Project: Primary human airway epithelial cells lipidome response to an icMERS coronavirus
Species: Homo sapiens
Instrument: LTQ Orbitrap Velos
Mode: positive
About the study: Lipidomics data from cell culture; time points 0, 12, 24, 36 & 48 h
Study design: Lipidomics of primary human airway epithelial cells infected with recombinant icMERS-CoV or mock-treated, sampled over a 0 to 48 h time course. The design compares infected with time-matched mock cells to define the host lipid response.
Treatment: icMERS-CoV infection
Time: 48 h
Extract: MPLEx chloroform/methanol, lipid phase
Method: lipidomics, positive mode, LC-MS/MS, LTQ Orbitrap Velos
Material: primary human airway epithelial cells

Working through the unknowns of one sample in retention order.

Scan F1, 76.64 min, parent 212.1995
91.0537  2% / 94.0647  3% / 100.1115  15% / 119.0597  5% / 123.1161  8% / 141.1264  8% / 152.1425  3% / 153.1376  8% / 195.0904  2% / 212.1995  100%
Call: Ion C13H26NO+, likely [M+H]+ of C13H25NO; structure open.
Peaks: 91.0537 C7H7+; 94.0647 C6H8N+; 100.1115 C6H14N+; 123.1161 C9H15+; 141.1264 C9H17O+; 152.1425 C10H18N+; 212.1995 C13H26NO+ precursor

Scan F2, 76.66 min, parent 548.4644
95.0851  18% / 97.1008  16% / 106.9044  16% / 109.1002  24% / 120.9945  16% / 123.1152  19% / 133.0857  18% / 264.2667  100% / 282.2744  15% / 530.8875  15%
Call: Best ion formula, uncertain: C34H62NO4+.
Peaks: 95.0851 C7H11+; 97.1008 C7H13+; 109.1002 C8H13+; 123.1152 C9H15+; 264.2667 C18H34N+

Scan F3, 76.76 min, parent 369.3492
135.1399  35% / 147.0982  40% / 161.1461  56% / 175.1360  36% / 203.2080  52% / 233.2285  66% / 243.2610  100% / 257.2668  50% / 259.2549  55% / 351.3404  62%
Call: The ion is C27H45+. A better scan would help confirm this. Much of the strong signal is not assigned to this ion.

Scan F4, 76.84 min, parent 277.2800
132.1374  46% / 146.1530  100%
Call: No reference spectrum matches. Formula: undetermined.

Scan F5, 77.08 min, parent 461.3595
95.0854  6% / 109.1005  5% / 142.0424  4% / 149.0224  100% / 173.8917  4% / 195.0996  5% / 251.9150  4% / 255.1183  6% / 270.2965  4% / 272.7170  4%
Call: Best ion formula, uncertain: C29H49O4+. This spectrum alone may not be enough to confirm it.
Peaks: 95.0854 C7H11+; 109.1005 C8H13+; 149.0224 C8H5O3+; 195.0996 C11H15O3+

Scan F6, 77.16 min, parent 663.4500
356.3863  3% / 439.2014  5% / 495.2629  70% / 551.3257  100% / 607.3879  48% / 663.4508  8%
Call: [M+H]+ of C42H63O4P, probably Tris(2,4-di-tert-butylphenyl)phosphate, CC(C)(C)c1ccc(OP(=O)(Oc2ccc(C(C)(C)C)cc2C(C)(C)C)Oc2ccc(C(C)(C)C)cc2C(C)(C)C)c(C(C)(C)C)c1. Class: Organic phosphoric acids and derivatives.
Peaks: 439.2014 C26H32O4P+; 495.2629 C30H40O4P+; 551.3257 C34H48O4P+; 607.3879 C38H56O4P+; 663.4508 C42H64O4P+ precursor
Structure candidates for C42H63O4P [M+H]+, most likely first: Tris(2,4-di-tert-butylphenyl)phosphate, CC(C)(C)c1ccc(OP(=O)(Oc2ccc(C(C)(C)C)cc2C(C)(C)C)Oc2ccc(C(C)(C)C)cc2C(C)(C)C)c(C(C)(C)C)c1 (80%); tris(3,5-ditert-butylphenyl) phosphate, CC(C)(C)c1cc(OP(=O)(Oc2cc(C(C)(C)C)cc(C(C)(C)C)c2)Oc2cc(C(C)(C)C)cc(C(C)(C)C)c2)cc(C(C)(C)C)c1 (4%); none of these (16%)

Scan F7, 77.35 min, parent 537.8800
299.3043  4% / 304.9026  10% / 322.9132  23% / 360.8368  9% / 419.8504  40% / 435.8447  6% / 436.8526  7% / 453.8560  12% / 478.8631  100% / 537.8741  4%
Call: Reads as inorganic or metal-containing ion.

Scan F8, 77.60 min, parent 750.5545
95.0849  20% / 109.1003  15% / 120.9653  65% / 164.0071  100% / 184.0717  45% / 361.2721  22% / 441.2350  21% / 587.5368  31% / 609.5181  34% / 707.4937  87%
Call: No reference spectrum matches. Formula: undetermined. Small ions: 109.1003 C8H13+, 95.0849 C7H11+.

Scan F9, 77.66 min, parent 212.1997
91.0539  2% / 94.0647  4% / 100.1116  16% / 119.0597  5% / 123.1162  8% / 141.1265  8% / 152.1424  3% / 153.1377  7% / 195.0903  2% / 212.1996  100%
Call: Ion C13H26NO+, likely [M+H]+ of C13H25NO; structure open.
Peaks: 91.0539 C7H7+; 94.0647 C6H8N+; 100.1116 C6H14N+; 123.1162 C9H15+; 141.1265 C9H17O+; 152.1424 C10H18N+; 212.1996 C13H26NO+ precursor

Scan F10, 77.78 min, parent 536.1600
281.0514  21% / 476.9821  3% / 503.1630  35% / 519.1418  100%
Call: Reads as siloxane background ion. A better scan would help confirm this.

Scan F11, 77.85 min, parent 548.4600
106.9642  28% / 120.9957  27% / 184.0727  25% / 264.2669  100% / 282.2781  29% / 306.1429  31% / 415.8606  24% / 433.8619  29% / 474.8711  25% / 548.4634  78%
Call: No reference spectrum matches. Formula: undetermined.

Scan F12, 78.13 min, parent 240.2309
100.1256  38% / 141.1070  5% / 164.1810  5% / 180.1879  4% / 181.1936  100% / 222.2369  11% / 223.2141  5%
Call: Best ion formula, uncertain: C15H30NO+.
Peaks: 181.1936 C13H25+

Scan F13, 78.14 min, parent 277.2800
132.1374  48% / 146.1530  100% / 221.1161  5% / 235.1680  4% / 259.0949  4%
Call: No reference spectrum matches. Formula: undetermined.

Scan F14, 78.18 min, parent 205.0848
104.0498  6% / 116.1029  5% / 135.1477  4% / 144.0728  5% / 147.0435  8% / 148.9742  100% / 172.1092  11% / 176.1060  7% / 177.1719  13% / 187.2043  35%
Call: Best ion formula, uncertain: C12H13O3+. A better scan would help confirm this. Much of the strong signal is not assigned to this ion.

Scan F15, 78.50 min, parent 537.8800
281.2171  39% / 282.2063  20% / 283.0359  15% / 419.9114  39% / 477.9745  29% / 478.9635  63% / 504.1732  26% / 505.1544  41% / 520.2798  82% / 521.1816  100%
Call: Reads as inorganic or metal-containing ion. A better scan would help confirm this.
